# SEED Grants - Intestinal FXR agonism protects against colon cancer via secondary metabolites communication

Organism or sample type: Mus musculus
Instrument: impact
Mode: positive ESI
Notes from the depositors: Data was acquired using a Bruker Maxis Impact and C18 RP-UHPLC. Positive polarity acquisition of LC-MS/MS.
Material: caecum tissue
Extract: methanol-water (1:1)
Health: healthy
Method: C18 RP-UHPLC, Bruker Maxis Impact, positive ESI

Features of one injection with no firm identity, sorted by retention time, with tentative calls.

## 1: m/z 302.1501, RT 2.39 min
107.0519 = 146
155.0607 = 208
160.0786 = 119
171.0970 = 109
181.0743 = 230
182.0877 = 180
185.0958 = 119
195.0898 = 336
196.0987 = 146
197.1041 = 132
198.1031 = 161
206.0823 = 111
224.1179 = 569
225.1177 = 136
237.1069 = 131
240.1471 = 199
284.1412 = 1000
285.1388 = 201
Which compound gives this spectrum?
Likely formula C16H19N3O3 ([M+H]+, ion C16H20N3O3+).

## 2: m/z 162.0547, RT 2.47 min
84.9592 = 26
89.0398 = 177
90.0356 = 38
97.9257 = 27
104.0500 = 28
105.0332 = 23
116.0494 = 1000 (C8H6N+ loss of CH2O2)
117.0511 = 105
117.0796 = 22
126.0351 = 59
132.0384 = 27
134.0578 = 104
144.0437 = 662 (C9H6NO+ loss of H2O)
145.0448 = 89
154.0394 = 65
162.0560 = 496 (precursor)
Identity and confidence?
Likely formula C9H7NO2 ([M+H]+, ion C9H8NO2+). Class: Quinolines and derivatives. A better scan would help confirm this. (p = 0.93).
Candidates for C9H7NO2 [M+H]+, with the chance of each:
  2,8-Quinolinediol, O=c1ccc2cccc(O)c2[nH]1: 0.12
  quinoline-2,6-diol, Oc1ccc2nc(O)ccc2c1: 0.04
  Quinoline-4,8-diol, Oc1ccnc2c(O)cccc12: 0.04
  something else: 0.80

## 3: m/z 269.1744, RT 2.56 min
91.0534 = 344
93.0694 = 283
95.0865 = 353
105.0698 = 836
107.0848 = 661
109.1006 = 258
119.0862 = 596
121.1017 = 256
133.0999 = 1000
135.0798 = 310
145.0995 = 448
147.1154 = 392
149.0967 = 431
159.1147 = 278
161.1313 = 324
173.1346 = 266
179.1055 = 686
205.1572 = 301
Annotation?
The ion is C15H25O4+.

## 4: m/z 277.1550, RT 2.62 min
107.0476 = 433
108.0438 = 73 (C6H6NO+)
114.0915 = 77 (C6H12NO+)
119.0492 = 173 (C8H7O+)
120.0777 = 95
121.0647 = 122 (C8H9O+)
124.0856 = 220
135.0683 = 86
136.0761 = 1000 (C8H10NO+)
137.0770 = 199
148.0745 = 77 (C9H10NO+)
156.0113 = 98
162.0847 = 64
171.1124 = 87 (C8H15N2O2+)
188.1187 = 61
191.0871 = 60
204.0421 = 161
233.1302 = 72
What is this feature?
[M+H]+ of C15H20N2O3; probably Cyclo(Tyr-Leu), CC(C)CC1NC(=O)C(Cc2ccc(O)cc2)NC1=O or a near isomer. Class: Carboxylic acids and derivatives. (p = 0.70).
Candidates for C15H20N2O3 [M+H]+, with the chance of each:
  Cyclo(Tyr-Leu), CC(C)CC1NC(=O)C(Cc2ccc(O)cc2)NC1=O: 0.70
  CCC(C)C1NC(=O)C(Cc2ccc(O)cc2)NC1=O: 0.07
  something else: 0.23

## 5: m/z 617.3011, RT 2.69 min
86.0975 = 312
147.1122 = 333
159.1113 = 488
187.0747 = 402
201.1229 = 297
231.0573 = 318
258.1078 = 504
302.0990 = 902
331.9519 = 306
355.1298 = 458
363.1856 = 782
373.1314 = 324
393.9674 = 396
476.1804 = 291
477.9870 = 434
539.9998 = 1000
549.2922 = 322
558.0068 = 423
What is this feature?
By mass alone: 147.1122 C6H15N2O2+. No formula scored well. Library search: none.

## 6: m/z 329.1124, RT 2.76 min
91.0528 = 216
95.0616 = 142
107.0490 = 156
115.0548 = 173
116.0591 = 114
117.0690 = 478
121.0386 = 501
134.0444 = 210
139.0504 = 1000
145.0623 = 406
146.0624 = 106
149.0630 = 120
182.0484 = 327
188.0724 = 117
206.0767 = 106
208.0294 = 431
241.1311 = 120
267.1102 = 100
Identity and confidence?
By mass alone: 117.0690 C9H9+, 115.0548 C9H7+, 107.0490 C7H7O+. No formula scored well. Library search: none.

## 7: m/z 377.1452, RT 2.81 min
140.1043 = 53
147.1157 = 34
172.0867 = 155 (C10H10N3+)
173.0924 = 47
190.0921 = 33
193.1702 = 40
196.1019 = 51
200.0822 = 33
200.1276 = 108
201.1307 = 52
216.0774 = 123 (C13H12O3+•)
239.1735 = 151
240.1810 = 32
243.0881 = 1000
244.0925 = 129
244.1649 = 35
246.0783 = 31
377.1479 = 222 (precursor)
Identity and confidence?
[M+H]+ of C17H20N4O6; best candidate, uncertain: Riboflavin, Cc1cc2nc3c(=O)[nH]c(=O)nc-3n(CC(O)C(O)C(O)CO)c2cc1C. (p = 0.58).
Candidates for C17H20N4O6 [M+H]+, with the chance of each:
  Riboflavin, Cc1cc2nc3c(=O)[nH]c(=O)nc-3n(CC(O)C(O)C(O)CO)c2cc1C: 0.58
  Cc1ccc2c(nc3c(=O)[nH]c(=O)nc-3n2CC(O)C(O)C(O)CO)c1C: 0.09
  something else: 0.33

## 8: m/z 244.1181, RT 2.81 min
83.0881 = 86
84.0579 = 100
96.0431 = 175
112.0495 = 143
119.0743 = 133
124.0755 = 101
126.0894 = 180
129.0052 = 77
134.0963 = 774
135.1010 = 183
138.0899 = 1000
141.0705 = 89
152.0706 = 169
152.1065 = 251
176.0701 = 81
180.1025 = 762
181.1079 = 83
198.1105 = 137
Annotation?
The ion is C11H18NO5+. A better scan would help confirm this.

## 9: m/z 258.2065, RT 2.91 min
81.0703 = 36
93.0684 = 27
95.0837 = 34
107.0829 = 38
121.1031 = 35
123.1153 = 81
153.0381 = 28
167.0191 = 26
186.1140 = 28
205.0777 = 28
222.1845 = 548 (C14H24NO+ loss of 2 H2O)
223.1857 = 87
224.1900 = 30
240.1954 = 1000 (C14H26NO2+ loss of H2O)
240.2292 = 35
241.1963 = 83
242.2069 = 36
258.2047 = 178 (precursor)
What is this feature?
Likely formula C14H27NO3 ([M+H]+, ion C14H28NO3+). (p = 0.89).
Candidates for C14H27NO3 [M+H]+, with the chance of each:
  CC1NC(CCCCCCCC(=O)O)CCC1O: 0.12
  something else: 0.88

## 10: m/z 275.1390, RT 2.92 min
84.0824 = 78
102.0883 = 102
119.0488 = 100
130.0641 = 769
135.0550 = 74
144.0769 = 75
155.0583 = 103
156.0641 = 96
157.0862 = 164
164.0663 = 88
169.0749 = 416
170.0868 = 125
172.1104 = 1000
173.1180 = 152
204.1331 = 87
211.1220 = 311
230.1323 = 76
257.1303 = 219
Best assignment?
Likely formula C15H18N2O3 ([M+H]+, ion C15H19N2O3+).

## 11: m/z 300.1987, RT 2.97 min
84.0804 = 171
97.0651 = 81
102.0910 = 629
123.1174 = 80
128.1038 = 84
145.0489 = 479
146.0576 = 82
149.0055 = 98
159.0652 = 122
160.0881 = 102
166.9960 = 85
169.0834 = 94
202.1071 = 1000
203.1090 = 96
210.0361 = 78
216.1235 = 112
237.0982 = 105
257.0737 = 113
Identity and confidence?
By mass alone: 97.0651 C6H9O+, 84.0804 C5H10N+. No formula scored well. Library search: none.

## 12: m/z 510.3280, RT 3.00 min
84.0814 = 214 (C5H10N+)
116.0688 = 104
151.0851 = 122 (C6H9N5+•)
158.0775 = 115
171.1897 = 96
189.1300 = 96
199.1819 = 200
213.1212 = 1000 (C8H15N5O2+•)
214.1275 = 97
215.1297 = 109 (C14H17NO+•)
227.1091 = 94
227.1744 = 223 (C12H23N2O2+)
233.0571 = 112
240.1530 = 95
296.1353 = 99 (C12H18N5O4+)
342.1347 = 143
347.0699 = 97
428.2604 = 118 (C20H36N4O6+•)
Annotation?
Ion formula probably C25H44N5O6+. (p = 0.52).
Candidates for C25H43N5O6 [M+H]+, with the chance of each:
  CC(C)CC(N)C(=O)NC(C)C(=O)NC(CC(C)C)C(=O)N1CCCC1C(=O)N1CCCC1C(=O)O: 0.07
  CC(C)CC(N)C(=O)NC(CC(C)C)C(=O)NC(C)C(=O)N1CCCC1C(=O)N1CCCC1C(=O)O (in silico): 0.04
  CC(C)C(N)C(=O)NC(C(=O)NC(C(=O)N1CCCC1C(=O)N1CCCC1C(=O)O)C(C)C)C(C)C: 0.04
  something else: 0.85

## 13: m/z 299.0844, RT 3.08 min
130.0634 = 41
155.0614 = 107
172.0214 = 53 (C10H6NS+)
173.0295 = 67
174.0366 = 42 (C10H8NS+)
186.0401 = 40
211.1200 = 155
213.0469 = 617 (C12H9N2S+ loss of C4H6O2)
214.0547 = 262 (C12H10N2S+•)
221.1079 = 85 (C15H13N2+ loss of CH2O2S)
222.1134 = 119
223.1185 = 64
227.0659 = 71
240.0337 = 120 (C13H8N2OS+•)
255.0953 = 1000 (C15H15N2S+ loss of CO2)
256.0978 = 167
257.0941 = 48
299.0833 = 498 (precursor)
Annotation?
Ion formula probably C16H15N2O2S+. (p = 0.72)

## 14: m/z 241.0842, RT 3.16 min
107.0495 = 1000 (C7H7O+)
107.0810 = 65
108.0517 = 106
123.0431 = 71 (C7H7O2+)
129.0562 = 60
142.0602 = 63
145.0877 = 65
148.1141 = 69
151.0866 = 69
154.1232 = 73
157.0705 = 61
160.0500 = 57
166.0680 = 74
176.0611 = 65
205.1214 = 113
208.1248 = 59
225.0688 = 66
226.0824 = 76
Which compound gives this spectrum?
Ion formula probably C15H13O3+. A better scan would help confirm this. (p = 0.74)

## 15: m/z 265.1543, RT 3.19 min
84.0838 = 54
103.0545 = 301 (C8H7+)
110.0837 = 56
119.0342 = 55
120.0803 = 1000 (C8H10N+)
121.0716 = 55
122.0791 = 48
141.0632 = 53
145.0496 = 66
146.1301 = 56
149.0703 = 151 (C8H9N2O+)
150.0800 = 78
161.1059 = 57
175.1192 = 80
176.1259 = 53
178.0528 = 49
207.0889 = 63
219.1163 = 78
Identity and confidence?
Likely formula C14H20N2O3 ([M+H]+, ion C14H21N2O3+). (p = 0.81)

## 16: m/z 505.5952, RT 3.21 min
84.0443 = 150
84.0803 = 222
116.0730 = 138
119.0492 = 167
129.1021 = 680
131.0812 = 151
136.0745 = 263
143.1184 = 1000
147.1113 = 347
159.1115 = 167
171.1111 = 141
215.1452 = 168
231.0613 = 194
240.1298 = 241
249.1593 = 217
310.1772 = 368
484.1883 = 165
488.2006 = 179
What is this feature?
By mass alone: 131.0812 C5H11N2O2+, 129.1021 C6H13N2O+, 84.0803 C5H10N+, 84.0443 C4H6NO+. No formula scored well. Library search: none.

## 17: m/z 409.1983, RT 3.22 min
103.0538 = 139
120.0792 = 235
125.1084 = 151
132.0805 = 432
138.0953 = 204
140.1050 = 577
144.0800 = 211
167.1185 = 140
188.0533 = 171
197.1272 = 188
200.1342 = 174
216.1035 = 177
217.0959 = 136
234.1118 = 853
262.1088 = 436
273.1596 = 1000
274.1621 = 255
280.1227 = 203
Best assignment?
By mass alone: 144.0800 C10H10N+, 132.0805 C9H10N+, 103.0538 C8H7+. No formula scored well. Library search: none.

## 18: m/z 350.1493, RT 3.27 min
85.0417 = 49
110.0691 = 71
120.0798 = 112 (C8H10N+)
130.0647 = 1000 (C9H8N+)
131.0678 = 78
136.0752 = 48 (C8H10NO+)
146.0598 = 53 (C9H8NO+)
159.0888 = 92
160.0799 = 47
170.0602 = 144 (C11H8NO+)
177.0877 = 48
187.0864 = 54 (C11H11N2O+)
188.0720 = 101
195.0908 = 47 (C13H11N2+)
208.7653 = 51
282.0593 = 47
284.1304 = 52
344.1116 = 51
Annotation?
Likely formula C20H19N3O3 ([M+H]+, ion C20H20N3O3+). (p = 0.80)

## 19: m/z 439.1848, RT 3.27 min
201.0543 = 1000 (C12H9O3+)
202.0595 = 158
224.1112 = 90 (C8H18NO6+)
229.1525 = 103
244.0566 = 94
254.1421 = 149
256.0598 = 439 (C14H10NO4+)
257.0699 = 204
272.1478 = 80
278.1177 = 88 (C18H16NO2+)
291.0661 = 138
298.1070 = 162 (C17H16NO4+)
309.1104 = 89 (C19H17O4+)
323.0889 = 759 (C19H15O5+)
352.1300 = 75
422.1615 = 278
423.1601 = 77
439.1879 = 220 (precursor)
What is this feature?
Ion formula probably C24H27N2O6+. A better scan would help confirm this. (p = 0.72)

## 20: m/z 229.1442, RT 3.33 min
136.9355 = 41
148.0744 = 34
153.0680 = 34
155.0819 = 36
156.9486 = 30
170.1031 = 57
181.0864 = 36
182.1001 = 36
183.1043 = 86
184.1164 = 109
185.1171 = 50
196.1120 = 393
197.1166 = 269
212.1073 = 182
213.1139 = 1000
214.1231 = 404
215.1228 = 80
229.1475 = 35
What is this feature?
Losses from the precursor: CH4O to 197.1166. No formula scored well. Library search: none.

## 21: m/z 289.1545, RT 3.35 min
98.0968 = 243 (C6H12N+)
130.0649 = 1000 (C9H8N+)
144.0805 = 127 (C10H10N+)
154.0609 = 70
155.0614 = 73
156.0733 = 67
157.0759 = 127 (C10H9N2+)
158.0576 = 70
159.0643 = 65
169.0746 = 304
170.1010 = 64
186.1249 = 490
187.1290 = 185
189.1004 = 77
196.0977 = 113
208.1100 = 81
227.1440 = 78
271.1445 = 209 (C16H19N2O2+ loss of H2O)
Identity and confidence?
Likely formula C16H20N2O3 ([M+H]+, ion C16H21N2O3+). A better scan would help confirm this. (p = 0.85).
Candidates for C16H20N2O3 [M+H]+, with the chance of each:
  2-[(2-indol-1-ylacetyl)amino]-4-methylpentanoic acid, CC(C)CC(NC(=O)Cn1ccc2ccccc21)C(=O)O: 0.13
  Indole-3-acetyl-L-leucine, CC(C)CC(NC(=O)Cc1c[nH]c2ccccc12)C(=O)O: 0.04
  2-(3-indol-1-ylpropanoylamino)-3-methylbutanoic acid, CC(C)C(NC(=O)CCn1ccc2ccccc21)C(=O)O: 0.03
  N-(2-methylbutanoyl)-tryptophan, CCC(C)C(=O)NC(Cc1c[nH]c2ccccc12)C(=O)O: 0.03
  something else: 0.77

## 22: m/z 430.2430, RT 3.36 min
84.0801 = 39
99.0442 = 30
102.0950 = 29
108.0829 = 22
115.0381 = 125 (C5H7O3+ (piece *C(=O)CCC(=O)OC))
123.1167 = 116 (C9H15+)
129.1003 = 39
136.0770 = 28
159.0649 = 299 (C7H11O4+ (piece *CCOC(=O)CCC(=O)OC))
160.0673 = 34
187.1087 = 24
216.1226 = 1000 (C10H18NO4+)
217.1278 = 92
242.1393 = 50 (C12H20NO4+)
249.0787 = 46
284.1257 = 25
430.2419 = 118 (precursor)
Which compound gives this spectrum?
[M+H]+ of C21H35NO8, probably COC(=O)CCC(=O)OCCN1C(C)(C)CC(OC(=O)CCC(=O)OC)CC1(C)C. (p = 0.76).
Candidates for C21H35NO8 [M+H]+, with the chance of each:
  COC(=O)CCC(=O)OCCN1C(C)(C)CC(OC(=O)CCC(=O)OC)CC1(C)C: 0.76
  something else: 0.24

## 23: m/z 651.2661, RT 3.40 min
148.0757 = 44 (C9H10NO+)
197.1196 = 26
243.1167 = 62
261.1222 = 128 (C14H17N2O3+)
262.1271 = 28
273.1239 = 27
285.1242 = 43
287.1376 = 29
303.1343 = 625 (C16H19N2O4+)
304.1339 = 85
319.1306 = 57
320.1362 = 54
321.1447 = 1000 (C16H21N2O5+)
322.1473 = 188
332.1588 = 33
449.1887 = 28
492.1695 = 32
589.2667 = 30
Which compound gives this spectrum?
Ion formula probably C33H39N4O10+. (p = 0.64)

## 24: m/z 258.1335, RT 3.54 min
83.0518 = 53
106.0646 = 166 (C7H8N+)
108.0835 = 64
122.0960 = 133 (C8H12N+)
124.0756 = 76 (C7H10NO+)
124.1089 = 63
132.0747 = 54
136.0743 = 51
137.0858 = 64
148.1102 = 216
152.0703 = 281 (C8H10NO2+)
152.1063 = 1000 (C9H14NO+)
153.1098 = 55
166.1235 = 239
180.0652 = 84 (C9H10NO3+ loss of C3H10O2)
194.1153 = 578
195.1185 = 63
212.1291 = 117
What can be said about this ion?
Likely formula C12H19NO5 ([M+H]+, ion C12H20NO5+). (p = 0.84)

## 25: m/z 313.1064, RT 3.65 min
107.0492 = 92 (C7H7O+)
173.0587 = 200 (C11H9O2+)
179.0864 = 141
197.0959 = 82 (C14H13O+)
203.0833 = 113
207.0815 = 187
210.0672 = 197 (C14H10O2+•)
221.0954 = 494 (C16H13O+ loss of C2H4O4)
225.0909 = 609 (C15H13O2+ loss of C3H4O3)
226.0924 = 105
231.0796 = 126 (C17H11O+ loss of CH6O4)
249.0907 = 791 (C17H13O2+ loss of CH2O2 + H2O)
250.0956 = 106
253.0845 = 94 (C16H13O3+ loss of C2H4O2)
267.1014 = 1000 (C17H15O3+ loss of CH2O2)
268.1017 = 145
277.0867 = 311
295.0968 = 172 (C18H15O4+ loss of H2O)
Which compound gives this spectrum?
Likely formula C18H16O5 ([M+H]+, ion C18H17O5+). (p = 0.89)
